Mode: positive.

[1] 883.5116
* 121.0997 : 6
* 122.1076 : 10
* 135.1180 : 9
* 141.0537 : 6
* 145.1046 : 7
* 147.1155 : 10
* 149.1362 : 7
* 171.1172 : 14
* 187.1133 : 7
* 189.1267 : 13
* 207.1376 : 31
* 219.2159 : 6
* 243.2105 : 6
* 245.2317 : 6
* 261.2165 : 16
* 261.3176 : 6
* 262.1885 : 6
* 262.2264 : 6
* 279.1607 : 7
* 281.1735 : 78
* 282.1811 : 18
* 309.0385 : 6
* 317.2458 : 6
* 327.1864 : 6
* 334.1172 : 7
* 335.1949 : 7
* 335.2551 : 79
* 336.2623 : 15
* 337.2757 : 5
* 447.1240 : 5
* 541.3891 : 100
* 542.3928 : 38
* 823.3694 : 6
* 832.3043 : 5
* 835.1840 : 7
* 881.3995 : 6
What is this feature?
Ion formula probably C46H75O16+. Another ion of the same compound would help confirm this. (p = 0.72). Retention time: 9.0 min.
Peaks: m/z 541.3891 C34H53O5+; m/z 447.1240 C29H19O5+; m/z 337.2757 C21H37O3+; m/z 317.2458 C21H33O2+; m/z 309.0385 C17H9O6+; m/z 282.1811 C16H26O4+•; m/z 281.1735 C16H25O4+; m/z 279.1607 C16H23O4+; m/z 243.2105 C18H27+; m/z 207.1376 C13H19O2+; m/z 189.1267 C13H17O+; m/z 171.1172 C13H15+; m/z 141.0537 C7H9O3+; m/z 135.1180 C10H15+

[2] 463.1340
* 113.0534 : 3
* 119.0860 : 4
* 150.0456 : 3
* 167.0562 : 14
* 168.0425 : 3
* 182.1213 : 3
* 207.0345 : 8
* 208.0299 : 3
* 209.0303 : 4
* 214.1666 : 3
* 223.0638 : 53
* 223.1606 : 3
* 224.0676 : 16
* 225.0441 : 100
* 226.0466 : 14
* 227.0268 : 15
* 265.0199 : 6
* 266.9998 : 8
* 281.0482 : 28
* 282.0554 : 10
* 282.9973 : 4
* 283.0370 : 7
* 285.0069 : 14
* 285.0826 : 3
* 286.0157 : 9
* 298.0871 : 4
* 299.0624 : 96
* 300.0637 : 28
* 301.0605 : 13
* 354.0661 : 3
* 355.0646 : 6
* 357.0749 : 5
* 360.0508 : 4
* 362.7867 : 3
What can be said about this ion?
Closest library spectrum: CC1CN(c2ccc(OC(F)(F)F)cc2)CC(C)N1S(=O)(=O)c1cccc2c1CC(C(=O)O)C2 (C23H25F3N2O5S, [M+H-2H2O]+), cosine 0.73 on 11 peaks; too weak to name it. Retention time: 10.0 min.

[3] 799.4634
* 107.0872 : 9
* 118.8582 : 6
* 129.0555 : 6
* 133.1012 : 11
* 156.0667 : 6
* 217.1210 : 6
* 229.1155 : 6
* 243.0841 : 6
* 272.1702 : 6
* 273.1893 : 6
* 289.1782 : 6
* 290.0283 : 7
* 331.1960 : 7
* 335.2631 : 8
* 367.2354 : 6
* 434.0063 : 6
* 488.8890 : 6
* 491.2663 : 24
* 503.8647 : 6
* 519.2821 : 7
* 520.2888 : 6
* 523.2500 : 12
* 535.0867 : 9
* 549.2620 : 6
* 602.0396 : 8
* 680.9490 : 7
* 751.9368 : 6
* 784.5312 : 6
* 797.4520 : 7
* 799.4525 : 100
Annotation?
Fragments with one fitting formula: 133.1012 C10H13+, 129.0555 C6H9O3+. Retention time: 10.4 min.

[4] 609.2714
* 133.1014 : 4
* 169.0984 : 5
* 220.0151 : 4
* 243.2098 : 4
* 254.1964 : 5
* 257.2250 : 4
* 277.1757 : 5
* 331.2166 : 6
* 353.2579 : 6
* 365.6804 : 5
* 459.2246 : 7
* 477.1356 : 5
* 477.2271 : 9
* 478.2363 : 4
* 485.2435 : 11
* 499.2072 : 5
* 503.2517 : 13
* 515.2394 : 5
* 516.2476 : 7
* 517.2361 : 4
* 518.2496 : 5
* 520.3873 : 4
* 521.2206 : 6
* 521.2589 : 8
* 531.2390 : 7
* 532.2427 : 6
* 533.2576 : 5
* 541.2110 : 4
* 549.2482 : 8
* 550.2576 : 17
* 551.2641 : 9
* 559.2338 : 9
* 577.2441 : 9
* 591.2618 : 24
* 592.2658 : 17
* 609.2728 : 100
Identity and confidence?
Ion formula probably C35H37N4O6+. Likely class: Tetrapyrroles and derivatives. (p = 0.57). Retention time: 10.5 min.
Peaks: m/z 609.2728 precursor; m/z 592.2658 C35H36N4O5+•; m/z 591.2618 C35H35N4O5+ (loss of H2O); m/z 577.2441 C34H33N4O5+ (loss of CH4O); m/z 559.2338 C34H31N4O4+ (loss of CH6O2); m/z 551.2641 C33H35N4O4+ (loss of C2H2O2); m/z 549.2482 C33H33N4O4+ (loss of C2H4O2); m/z 533.2576 C33H33N4O3+ (loss of C2H4O3); m/z 532.2427 C30H34N3O6+ (loss of C5H3N); m/z 531.2390 C33H31N4O3+ (loss of C2H6O3); m/z 521.2589 C34H35NO4+•; m/z 521.2206 C31H29N4O4+ (loss of C4H8O2); m/z 518.2496 C29H34N4O5+•; m/z 516.2476 C30H34N3O5+ (loss of C5H3NO); m/z 515.2394 C30H33N3O5+•; m/z 499.2072 C29H29N3O5+•; m/z 485.2435 C30H33N2O4+; m/z 477.1356 C30H21O6+; m/z 459.2246 C23H31N4O6+; m/z 331.2166 C23H27N2+; m/z 277.1757 C12H25N2O5+; m/z 257.2250 C19H29+; m/z 243.2098 C18H27+; m/z 169.0984 C8H13N2O2+; m/z 133.1014 C10H13+

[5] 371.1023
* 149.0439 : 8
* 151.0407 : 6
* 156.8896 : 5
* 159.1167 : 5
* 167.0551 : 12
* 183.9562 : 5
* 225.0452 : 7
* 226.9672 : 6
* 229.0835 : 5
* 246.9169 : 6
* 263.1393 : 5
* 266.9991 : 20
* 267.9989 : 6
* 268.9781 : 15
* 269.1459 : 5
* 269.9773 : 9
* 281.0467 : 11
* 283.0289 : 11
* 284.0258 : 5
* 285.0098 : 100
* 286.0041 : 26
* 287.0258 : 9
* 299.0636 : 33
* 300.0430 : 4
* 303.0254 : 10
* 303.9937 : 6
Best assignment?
Likely siloxane background ion. (p = 0.95). Retention time: 11.7 min.

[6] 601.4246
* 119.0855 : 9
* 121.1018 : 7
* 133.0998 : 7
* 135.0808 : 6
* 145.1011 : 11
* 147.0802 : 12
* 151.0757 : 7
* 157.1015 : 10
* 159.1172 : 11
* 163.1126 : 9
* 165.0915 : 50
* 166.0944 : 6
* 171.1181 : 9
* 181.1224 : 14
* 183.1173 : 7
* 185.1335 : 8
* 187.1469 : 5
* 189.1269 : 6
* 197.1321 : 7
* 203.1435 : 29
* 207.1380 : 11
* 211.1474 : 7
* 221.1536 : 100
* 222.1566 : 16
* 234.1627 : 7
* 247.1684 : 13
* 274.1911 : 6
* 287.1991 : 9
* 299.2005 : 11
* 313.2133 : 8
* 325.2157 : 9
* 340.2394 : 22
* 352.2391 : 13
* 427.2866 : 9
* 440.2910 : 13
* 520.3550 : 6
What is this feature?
Ion formula probably C40H57O4+. (p = 0.79). Retention time: 12.2 min.
Peaks: m/z 440.2910 C28H40O4+•; m/z 427.2866 C27H39O4+; m/z 352.2391 C24H32O2+•; m/z 340.2394 C23H32O2+•; m/z 325.2157 C22H29O2+; m/z 299.2005 C20H27O2+; m/z 287.1991 C19H27O2+; m/z 247.1684 C16H23O2+; m/z 221.1536 C14H21O2+; m/z 211.1474 C16H19+; m/z 207.1380 C13H19O2+; m/z 203.1435 C14H19O+; m/z 197.1321 C15H17+; m/z 189.1269 C13H17O+; m/z 185.1335 C14H17+; m/z 183.1173 C14H15+; m/z 181.1224 C11H17O2+; m/z 171.1181 C13H15+; m/z 165.0915 C10H13O2+; m/z 163.1126 C11H15O+; m/z 159.1172 C12H15+; m/z 157.1015 C12H13+; m/z 151.0757 C9H11O2+; m/z 147.0802 C10H11O+; m/z 145.1011 C11H13+; m/z 135.0808 C9H11O+; m/z 121.1018 C9H13+; m/z 119.0855 C9H11+

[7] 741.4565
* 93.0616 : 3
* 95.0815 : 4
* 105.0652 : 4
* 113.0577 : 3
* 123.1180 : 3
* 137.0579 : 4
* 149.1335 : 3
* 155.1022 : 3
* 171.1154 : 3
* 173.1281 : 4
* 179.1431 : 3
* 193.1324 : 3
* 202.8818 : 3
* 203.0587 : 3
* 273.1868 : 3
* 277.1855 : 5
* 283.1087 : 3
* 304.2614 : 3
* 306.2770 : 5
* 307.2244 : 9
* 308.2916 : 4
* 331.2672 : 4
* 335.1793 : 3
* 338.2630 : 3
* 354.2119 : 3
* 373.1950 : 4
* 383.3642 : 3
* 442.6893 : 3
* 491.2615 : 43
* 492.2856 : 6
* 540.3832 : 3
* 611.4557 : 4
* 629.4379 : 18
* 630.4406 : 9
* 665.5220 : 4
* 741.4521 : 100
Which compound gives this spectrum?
Fragments with one fitting formula: 149.1335 C11H17+, 123.1180 C9H15+, 105.0652 C3H9N2O2+. Retention time: 12.8 min.

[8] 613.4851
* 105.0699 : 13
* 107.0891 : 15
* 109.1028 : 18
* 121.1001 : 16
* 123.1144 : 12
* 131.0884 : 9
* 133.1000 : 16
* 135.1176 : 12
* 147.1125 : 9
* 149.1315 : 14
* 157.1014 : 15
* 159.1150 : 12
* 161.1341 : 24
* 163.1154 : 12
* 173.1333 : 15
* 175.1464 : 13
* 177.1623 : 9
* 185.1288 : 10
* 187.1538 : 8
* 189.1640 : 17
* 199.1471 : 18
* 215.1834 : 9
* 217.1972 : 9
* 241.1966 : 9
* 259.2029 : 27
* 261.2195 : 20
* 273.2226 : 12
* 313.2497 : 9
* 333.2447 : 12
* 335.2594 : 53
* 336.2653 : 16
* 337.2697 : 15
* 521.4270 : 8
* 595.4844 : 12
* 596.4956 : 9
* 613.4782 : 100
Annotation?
Ion C39H65O5+, likely [M+H]+ of C39H64O5; structure open. Retention time: 13.3 min.

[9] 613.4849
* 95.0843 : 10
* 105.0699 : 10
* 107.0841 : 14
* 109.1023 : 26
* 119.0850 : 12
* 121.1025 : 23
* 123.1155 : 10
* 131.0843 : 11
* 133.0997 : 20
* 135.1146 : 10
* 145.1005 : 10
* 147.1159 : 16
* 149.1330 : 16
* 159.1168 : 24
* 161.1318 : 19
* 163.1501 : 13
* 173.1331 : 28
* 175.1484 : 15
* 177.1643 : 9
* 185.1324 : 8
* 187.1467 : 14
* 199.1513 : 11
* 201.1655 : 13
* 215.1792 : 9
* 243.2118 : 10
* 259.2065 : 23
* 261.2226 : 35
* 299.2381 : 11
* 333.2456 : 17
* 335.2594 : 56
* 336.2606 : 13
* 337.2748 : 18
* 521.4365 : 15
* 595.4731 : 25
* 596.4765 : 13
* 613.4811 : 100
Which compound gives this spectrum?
Ion C39H65O5+, likely [M+H]+ of C39H64O5; structure open. (p = 0.92). Retention time: 13.3 min.
Peaks: m/z 613.4811 precursor; m/z 596.4765 C39H64O4+•; m/z 595.4731 C39H63O4+ (loss of H2O); m/z 521.4365 C36H57O2+ (loss of C3H8O3); m/z 337.2748 C21H37O3+; m/z 335.2594 C21H35O3+; m/z 299.2381 C21H31O+; m/z 261.2226 C18H29O+; m/z 259.2065 C18H27O+; m/z 243.2118 C18H27+; m/z 215.1792 C16H23+; m/z 185.1324 C14H17+; m/z 177.1643 C13H21+; m/z 175.1484 C13H19+; m/z 173.1331 C13H17+; m/z 161.1318 C12H17+; m/z 159.1168 C12H15+; m/z 149.1330 C11H17+; m/z 147.1159 C11H15+; m/z 145.1005 C11H13+; m/z 119.0850 C9H11+; m/z 109.1023 C8H13+; m/z 105.0699 C8H9+

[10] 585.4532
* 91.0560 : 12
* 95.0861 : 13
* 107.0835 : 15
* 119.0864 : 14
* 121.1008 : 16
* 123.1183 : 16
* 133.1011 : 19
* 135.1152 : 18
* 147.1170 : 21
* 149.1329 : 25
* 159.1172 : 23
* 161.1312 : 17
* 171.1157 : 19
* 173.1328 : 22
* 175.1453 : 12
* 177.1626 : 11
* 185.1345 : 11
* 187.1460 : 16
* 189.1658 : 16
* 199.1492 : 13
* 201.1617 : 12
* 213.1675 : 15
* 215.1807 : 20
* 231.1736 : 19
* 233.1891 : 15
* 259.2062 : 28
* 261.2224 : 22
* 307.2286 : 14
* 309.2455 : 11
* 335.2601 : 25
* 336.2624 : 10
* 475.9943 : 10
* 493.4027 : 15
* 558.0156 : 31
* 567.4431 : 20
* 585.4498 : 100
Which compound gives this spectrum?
Ion formula probably C37H61O5+. (p = 0.57). Retention time: 13.7 min.
Peaks: m/z 585.4498 precursor; m/z 567.4431 C37H59O4+ (loss of H2O); m/z 493.4027 C34H53O2+ (loss of C3H8O3); m/z 335.2601 C21H35O3+; m/z 307.2286 C19H31O3+; m/z 261.2224 C18H29O+; m/z 259.2062 C18H27O+; m/z 233.1891 C16H25O+; m/z 231.1736 C16H23O+; m/z 215.1807 C16H23+; m/z 199.1492 C15H19+; m/z 173.1328 C13H17+; m/z 159.1172 C12H15+; m/z 149.1329 C11H17+; m/z 147.1170 C11H15+; m/z 133.1011 C10H13+; m/z 121.1008 C9H13+; m/z 119.0864 C9H11+; m/z 95.0861 C7H11+

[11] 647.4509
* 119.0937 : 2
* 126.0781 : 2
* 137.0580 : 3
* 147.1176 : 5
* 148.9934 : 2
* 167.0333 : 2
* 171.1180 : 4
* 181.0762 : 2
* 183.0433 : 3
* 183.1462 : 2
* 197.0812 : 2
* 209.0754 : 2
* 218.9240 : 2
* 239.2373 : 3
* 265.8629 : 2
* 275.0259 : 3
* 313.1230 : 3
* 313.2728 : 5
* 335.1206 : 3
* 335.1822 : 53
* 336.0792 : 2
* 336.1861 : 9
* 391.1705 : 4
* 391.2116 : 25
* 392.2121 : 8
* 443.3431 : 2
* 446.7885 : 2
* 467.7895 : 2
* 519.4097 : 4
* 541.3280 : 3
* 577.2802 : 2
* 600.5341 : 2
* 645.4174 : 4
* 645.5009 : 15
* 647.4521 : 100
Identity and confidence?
Ion formula probably C36H64NaO8+. (p = 0.60). Retention time: 13.9 min.
Peaks: m/z 647.4521 precursor; m/z 391.2116 C20H32NaO6+; m/z 391.1705 C19H28NaO7+; m/z 335.1822 C17H28NaO5+; m/z 313.2728 C19H37O3+; m/z 239.2373 C16H31O+; m/z 197.0812 C10H13O4+; m/z 183.0433 C12H7O2+; m/z 171.1180 C13H15+; m/z 167.0333 C8H7O4+; m/z 147.1176 C11H15+; m/z 137.0580 C6H10NaO2+

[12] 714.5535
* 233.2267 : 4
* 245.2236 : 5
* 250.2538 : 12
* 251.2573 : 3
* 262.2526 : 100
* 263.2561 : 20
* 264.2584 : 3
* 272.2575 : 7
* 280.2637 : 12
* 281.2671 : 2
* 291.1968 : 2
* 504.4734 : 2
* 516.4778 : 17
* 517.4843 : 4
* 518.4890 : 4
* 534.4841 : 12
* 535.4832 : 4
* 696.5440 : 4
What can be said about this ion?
Ion C40H76NO9+, likely [M+H]+ of C40H75NO9; structure open. Likely class: Sphingolipids. (p = 0.98). Retention time: 14.1 min.
Peaks: m/z 696.5440 C40H74NO8+ (loss of H2O); m/z 517.4843 C31H65O5+; m/z 516.4778 C34H62NO2+; m/z 280.2637 C18H34NO+; m/z 272.2575 C16H34NO2+; m/z 262.2526 C18H32N+; m/z 250.2538 C17H32N+

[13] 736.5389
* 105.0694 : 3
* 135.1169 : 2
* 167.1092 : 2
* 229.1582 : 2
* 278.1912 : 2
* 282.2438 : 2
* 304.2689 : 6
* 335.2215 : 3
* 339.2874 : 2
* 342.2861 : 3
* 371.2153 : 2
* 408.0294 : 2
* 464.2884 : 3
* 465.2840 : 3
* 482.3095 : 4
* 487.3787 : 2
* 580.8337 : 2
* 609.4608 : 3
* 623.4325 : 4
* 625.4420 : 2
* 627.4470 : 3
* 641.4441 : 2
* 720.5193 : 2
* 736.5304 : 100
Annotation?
Ion formula probably C40H75NNaO9+. A better scan would help confirm this. (p = 0.69). Retention time: 14.1 min.
Peaks: m/z 736.5304 precursor; m/z 720.5193 C40H73NaO9+•; m/z 487.3787 C29H52NaO4+; m/z 465.2840 C24H42NaO7+; m/z 464.2884 C22H42NO9+; m/z 282.2438 C17H32NO2+; m/z 278.1912 C20H24N+; m/z 229.1582 C16H21O+; m/z 135.1169 C10H15+; m/z 105.0694 C8H9+

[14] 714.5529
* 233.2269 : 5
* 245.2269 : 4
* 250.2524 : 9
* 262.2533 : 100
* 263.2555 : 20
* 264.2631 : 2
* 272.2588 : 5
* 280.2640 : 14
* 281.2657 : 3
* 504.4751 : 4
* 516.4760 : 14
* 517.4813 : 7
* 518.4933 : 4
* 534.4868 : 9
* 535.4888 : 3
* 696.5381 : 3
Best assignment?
Ion C40H76NO9+, likely [M+H]+ of C40H75NO9; structure open. Likely class: Sphingolipids. (p = 0.99). Retention time: 14.1 min.
Peaks: m/z 534.4868 C34H64NO3+; m/z 516.4760 C34H62NO2+; m/z 280.2640 C18H34NO+; m/z 272.2588 C16H34NO2+; m/z 262.2533 C18H32N+; m/z 250.2524 C17H32N+; m/z 233.2269 C17H29+

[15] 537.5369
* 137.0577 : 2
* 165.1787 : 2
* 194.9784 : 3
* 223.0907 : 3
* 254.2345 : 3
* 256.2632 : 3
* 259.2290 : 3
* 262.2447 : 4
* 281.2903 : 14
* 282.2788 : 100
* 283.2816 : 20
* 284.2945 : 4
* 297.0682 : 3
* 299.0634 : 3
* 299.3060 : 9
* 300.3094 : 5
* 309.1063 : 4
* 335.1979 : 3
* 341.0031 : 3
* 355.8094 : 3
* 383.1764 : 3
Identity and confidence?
[M+H]+ of C34H68N2O2; a weak lead is N-[2-(hexadecanoylamino)ethyl]hexadecanamide, CCCCCCCCCCCCCCCC(=O)NCCNC(=O)CCCCCCCCCCCCCCC or something close to it. Likely class: Fatty Acyls. A better scan would help confirm this. (p = 0.69). Retention time: 15.1 min.
Candidates for C34H68N2O2 [M+H]+, with the chance of each: 0.69 N-[2-(hexadecanoylamino)ethyl]hexadecanamide, CCCCCCCCCCCCCCCC(=O)NCCNC(=O)CCCCCCCCCCCCCCC; 0.31 not listed
Peaks: m/z 299.3060 C18H39N2O+; m/z 284.2945 C18H38NO+; m/z 282.2788 C18H36NO+

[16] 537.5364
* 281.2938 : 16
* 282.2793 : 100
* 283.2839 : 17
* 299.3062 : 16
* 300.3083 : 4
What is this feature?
[M+H]+ of C34H68N2O2; a weak lead is N-[2-(hexadecanoylamino)ethyl]hexadecanamide, CCCCCCCCCCCCCCCC(=O)NCCNC(=O)CCCCCCCCCCCCCCC or something close to it. Likely class: Fatty Acyls. (p = 0.51). Retention time: 15.2 min.
Candidates for C34H68N2O2 [M+H]+, with the chance of each: 0.50 N-[2-(hexadecanoylamino)ethyl]hexadecanamide, CCCCCCCCCCCCCCCC(=O)NCCNC(=O)CCCCCCCCCCCCCCC; 0.50 not listed
Peaks: m/z 299.3062 C18H39N2O+; m/z 282.2793 C18H36NO+; m/z 281.2938 C18H37N2+

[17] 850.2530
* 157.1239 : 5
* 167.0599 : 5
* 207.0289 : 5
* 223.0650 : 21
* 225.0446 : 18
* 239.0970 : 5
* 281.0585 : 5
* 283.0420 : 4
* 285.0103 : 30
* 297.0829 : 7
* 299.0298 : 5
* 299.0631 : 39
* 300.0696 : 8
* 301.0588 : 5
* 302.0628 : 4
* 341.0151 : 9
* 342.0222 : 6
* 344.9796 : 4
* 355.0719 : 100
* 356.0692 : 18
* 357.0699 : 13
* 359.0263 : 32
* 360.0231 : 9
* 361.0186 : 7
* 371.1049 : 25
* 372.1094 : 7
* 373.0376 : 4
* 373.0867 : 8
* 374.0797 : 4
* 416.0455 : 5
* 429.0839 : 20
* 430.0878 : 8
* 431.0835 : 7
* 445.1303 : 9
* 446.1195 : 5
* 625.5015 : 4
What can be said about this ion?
Likely siloxane background ion. (p = 0.95). Retention time: 16.2 min.

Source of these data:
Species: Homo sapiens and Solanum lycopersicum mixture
MS platform: maXis
Sample: serum percent: 25; material: mixture of human serum (NIST SRM 1950), human fecal extracts and tomato seedling extract; extract: 70/30 methanol/water, SPE Oasis HLB
Study: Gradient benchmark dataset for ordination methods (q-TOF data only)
